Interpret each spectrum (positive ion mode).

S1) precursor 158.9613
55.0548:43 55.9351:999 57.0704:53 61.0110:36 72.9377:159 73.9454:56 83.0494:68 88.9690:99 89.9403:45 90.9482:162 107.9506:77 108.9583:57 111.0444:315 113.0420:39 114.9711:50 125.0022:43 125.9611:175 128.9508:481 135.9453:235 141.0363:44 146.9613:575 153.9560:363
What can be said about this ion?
Likely inorganic or metal-containing ion. Estimated probability 0.80. Retention 2.1 min.

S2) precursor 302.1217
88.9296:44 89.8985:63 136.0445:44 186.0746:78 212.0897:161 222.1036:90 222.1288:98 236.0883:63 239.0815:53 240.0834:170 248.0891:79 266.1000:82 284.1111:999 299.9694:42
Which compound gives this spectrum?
The ion is C16H17N2O4+. What was isolated is the M+1 isotope of that ion. Retention 1.8 min.

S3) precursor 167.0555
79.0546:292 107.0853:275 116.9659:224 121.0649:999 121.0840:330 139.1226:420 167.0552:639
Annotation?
Likely inorganic or metal-containing ion. This scan alone may not settle the call. Estimated probability 0.78. Retention 1.9 min.

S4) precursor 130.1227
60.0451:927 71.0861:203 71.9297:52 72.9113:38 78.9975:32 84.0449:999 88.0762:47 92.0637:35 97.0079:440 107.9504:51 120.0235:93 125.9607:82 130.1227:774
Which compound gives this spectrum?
C7H16NO+; most likely C7H15NO as [M+H]+. No structure assigned. Retention 2.1 min.

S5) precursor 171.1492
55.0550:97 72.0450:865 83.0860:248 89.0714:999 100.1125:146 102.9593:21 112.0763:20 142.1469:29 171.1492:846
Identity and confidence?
C9H19N2O+; most likely C9H18N2O as [M+H]+. No structure assigned. Estimated probability 0.90. Retention 2.4 min.
Fragment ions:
- 171.1492: C9H19N2O+ precursor
- 100.1125: C6H14N+ loss of C3H5NO
- 89.0714: C3H9N2O+ loss of C6H10
- 83.0860: C6H11+ loss of C3H8N2O
- 72.0450: C3H6NO+ loss of C6H13N
- 55.0550: C4H7+ loss of C5H12N2O
Candidates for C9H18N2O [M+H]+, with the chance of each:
- 3-Cyclohexyl-1,1-dimethylurea, CN(C)C(=O)NC1CCCCC1 28%
- not listed 72%

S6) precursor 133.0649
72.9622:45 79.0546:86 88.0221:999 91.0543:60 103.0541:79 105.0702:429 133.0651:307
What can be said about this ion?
The ion is C9H9O+. Much of the strong signal is not assigned to this ion. Retention 2.2 min.

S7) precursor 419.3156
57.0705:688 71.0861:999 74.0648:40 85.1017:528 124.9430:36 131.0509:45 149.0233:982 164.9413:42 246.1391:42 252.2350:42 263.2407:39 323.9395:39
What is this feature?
C26H43O4+; most likely C26H42O4 as [M+H]+. No structure assigned. Likely class: Benzene and substituted derivatives. Estimated probability 0.97. Retention 2.0 min.
Fragment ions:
- 149.0233: C8H5O3+
- 85.1017: C6H13+
- 71.0861: C5H11+
- 57.0705: C4H9+
Candidates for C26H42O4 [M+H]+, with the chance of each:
- Diisononyl phthalate, CC(C)CCCCCCOC(=O)c1ccccc1C(=O)OCCCCCCC(C)C 30%
- Bis(3,5,5-trimethylhexyl) phthalate, CC(CCOC(=O)c1ccccc1C(=O)OCCC(C)CC(C)(C)C)CC(C)(C)C 5%
- bis(2,4-dimethylheptyl) benzene-1,2-dicarboxylate, CCCC(C)CC(C)COC(=O)c1ccccc1C(=O)OCC(C)CC(C)CCC 3%
- not listed 62%

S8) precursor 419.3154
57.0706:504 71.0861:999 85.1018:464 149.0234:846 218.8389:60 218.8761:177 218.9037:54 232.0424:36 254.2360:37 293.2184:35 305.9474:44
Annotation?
C26H43O4+; most likely C26H42O4 as [M+H]+. No structure assigned. Likely class: Benzene and substituted derivatives. Estimated probability 0.96. Retention 2.3 min.
Fragment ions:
- 149.0234: C8H5O3+
- 85.1018: C6H13+
- 71.0861: C5H11+
- 57.0706: C4H9+
Candidates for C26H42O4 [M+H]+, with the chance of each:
- Diisononyl phthalate, CC(C)CCCCCCOC(=O)c1ccccc1C(=O)OCCCCCCC(C)C 30%
- Bis(3,5,5-trimethylhexyl) phthalate, CC(CCOC(=O)c1ccccc1C(=O)OCCC(C)CC(C)(C)C)CC(C)(C)C 5%
- bis(2,4-dimethylheptyl) benzene-1,2-dicarboxylate, CCCC(C)CC(C)COC(=O)c1ccccc1C(=O)OCC(C)CC(C)CCC 3%
- not listed 62%

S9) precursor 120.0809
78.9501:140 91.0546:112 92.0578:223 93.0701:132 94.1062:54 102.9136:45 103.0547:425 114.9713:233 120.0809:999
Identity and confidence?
The ion is C8H10N+. Retention 2.1 min.

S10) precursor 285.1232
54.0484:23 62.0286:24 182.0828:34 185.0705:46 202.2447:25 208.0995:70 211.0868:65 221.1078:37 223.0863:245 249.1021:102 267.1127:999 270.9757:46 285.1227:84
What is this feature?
Tentatively Fusarindole D, O=C(CCC(O)CO)c1nccc2c1[nH]c1ccccc12 or a related isomer (C16H16N2O3, [M+H]+). Likely class: Harmala alkaloids. Estimated probability 0.51. Retention 1.9 min.
Fragment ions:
- 285.1227: C16H17N2O3+ precursor
- 267.1127: C16H15N2O2+ loss of H2O
- 249.1021: C16H13N2O+ loss of 2 H2O
- 223.0863: C14H11N2O+ loss of C2H6O2
- 211.0868: C13H11N2O+ loss of C3H6O2
- 185.0705: C11H9N2O+ loss of C5H8O2
Candidates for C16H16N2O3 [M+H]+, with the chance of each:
- Fusarindole D, O=C(CCC(O)CO)c1nccc2c1[nH]c1ccccc12 31%
- Fusarindole E, O=C(c1nccc2c1[nH]c1ccccc12)C(O)CCCO 8%
- CC(O)C(O)CC(=O)c1nccc2c1[nH]c1ccccc12 (in silico) 3%
- not listed 58%

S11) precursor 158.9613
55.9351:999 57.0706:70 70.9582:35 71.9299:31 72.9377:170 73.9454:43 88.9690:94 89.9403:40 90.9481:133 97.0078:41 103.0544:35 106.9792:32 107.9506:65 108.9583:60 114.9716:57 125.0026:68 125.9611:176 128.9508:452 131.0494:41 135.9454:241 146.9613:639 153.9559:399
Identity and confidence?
Likely inorganic or metal-containing ion. Estimated probability 0.80. Retention 1.8 min.

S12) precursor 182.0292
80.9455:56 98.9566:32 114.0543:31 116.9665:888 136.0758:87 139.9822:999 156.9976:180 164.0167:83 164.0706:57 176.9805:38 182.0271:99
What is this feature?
Likely inorganic or metal-containing ion. Estimated probability 0.80. Retention 2.2 min.

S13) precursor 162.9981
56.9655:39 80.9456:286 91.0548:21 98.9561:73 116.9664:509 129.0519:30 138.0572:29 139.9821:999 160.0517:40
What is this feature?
Likely inorganic or metal-containing ion. Estimated probability 0.80. Retention 2.3 min.

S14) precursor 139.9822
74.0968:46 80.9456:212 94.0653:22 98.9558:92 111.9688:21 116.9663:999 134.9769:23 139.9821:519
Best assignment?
Likely inorganic or metal-containing ion. Estimated probability 0.80. Retention 1.8 min.

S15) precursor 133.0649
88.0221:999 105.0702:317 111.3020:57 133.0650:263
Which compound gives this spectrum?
The ion is C9H9O+. This scan alone may not settle the call. Much of the strong signal is not assigned to this ion. Retention 2.1 min.

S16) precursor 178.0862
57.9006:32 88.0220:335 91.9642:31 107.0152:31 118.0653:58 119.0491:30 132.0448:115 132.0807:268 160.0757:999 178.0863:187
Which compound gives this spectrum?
C10H12NO2+; most likely C10H11NO2 as [M+H]+. No structure assigned. Estimated probability 0.87. Retention 1.7 min.
Fragment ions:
- 178.0863: C10H12NO2+ precursor
- 160.0757: C10H10NO+ loss of H2O
- 132.0807: C9H10N+ loss of CH2O2
- 132.0448: C8H6NO+ loss of C2H6O
- 118.0653: C8H8N+ loss of C2H4O2
Candidates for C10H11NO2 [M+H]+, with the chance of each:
- 3-(2-hydroxyethyl)-1,3-dihydroindol-2-one, O=C1Nc2ccccc2C1CCO 9%
- 3-hydroxy-1,3,4,5-tetrahydro-1-benzazepin-2-one, O=C1Nc2ccccc2CCC1O 8%
- 3a-Hydroxyfuroindoline, OC12CCOC1Nc1ccccc12 4%
- CC1c2ccccc2NC(=O)C1O (in silico) 3%
- not listed 76%

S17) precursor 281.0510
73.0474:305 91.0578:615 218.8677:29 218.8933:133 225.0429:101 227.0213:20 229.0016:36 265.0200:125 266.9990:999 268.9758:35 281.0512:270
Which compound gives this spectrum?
Likely siloxane background ion. Estimated probability 0.95. Retention 1.7 min.

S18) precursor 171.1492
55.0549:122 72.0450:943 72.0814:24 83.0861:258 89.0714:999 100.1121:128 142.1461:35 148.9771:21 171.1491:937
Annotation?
C9H19N2O+; most likely C9H18N2O as [M+H]+. No structure assigned. Estimated probability 0.90. Retention 2.0 min.
Fragment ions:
- 171.1491: C9H19N2O+ precursor
- 100.1121: C6H14N+ loss of C3H5NO
- 89.0714: C3H9N2O+ loss of C6H10
- 83.0861: C6H11+ loss of C3H8N2O
- 72.0450: C3H6NO+ loss of C6H13N
- 55.0549: C4H7+ loss of C5H12N2O
Candidates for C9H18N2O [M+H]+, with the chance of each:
- 3-Cyclohexyl-1,1-dimethylurea, CN(C)C(=O)NC1CCCCC1 28%
- not listed 72%

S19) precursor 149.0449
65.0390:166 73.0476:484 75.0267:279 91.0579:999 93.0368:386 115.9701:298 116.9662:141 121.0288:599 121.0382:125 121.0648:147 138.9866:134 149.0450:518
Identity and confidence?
Unknown. Retention 2.1 min.

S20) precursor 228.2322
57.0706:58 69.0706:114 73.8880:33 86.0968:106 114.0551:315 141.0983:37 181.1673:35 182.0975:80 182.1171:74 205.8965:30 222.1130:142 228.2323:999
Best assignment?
Tentative composition C14H30NO+. Retention 2.0 min.

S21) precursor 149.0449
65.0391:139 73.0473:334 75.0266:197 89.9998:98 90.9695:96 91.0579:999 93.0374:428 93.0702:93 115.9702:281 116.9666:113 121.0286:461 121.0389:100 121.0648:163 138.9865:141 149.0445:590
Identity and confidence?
Unknown. Retention 1.7 min.

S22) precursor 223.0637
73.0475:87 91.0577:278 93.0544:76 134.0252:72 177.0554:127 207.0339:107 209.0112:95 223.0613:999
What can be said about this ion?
Likely siloxane background ion. Estimated probability 0.95. Retention 2.3 min.

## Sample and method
Listed for the study as a whole: Botrytis cinerea, Bacillus subtilis
Acquired on: Q Exactive HF
Method: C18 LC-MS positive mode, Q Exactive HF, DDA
Project: Botrytis-Bacillus - Interaction
Repository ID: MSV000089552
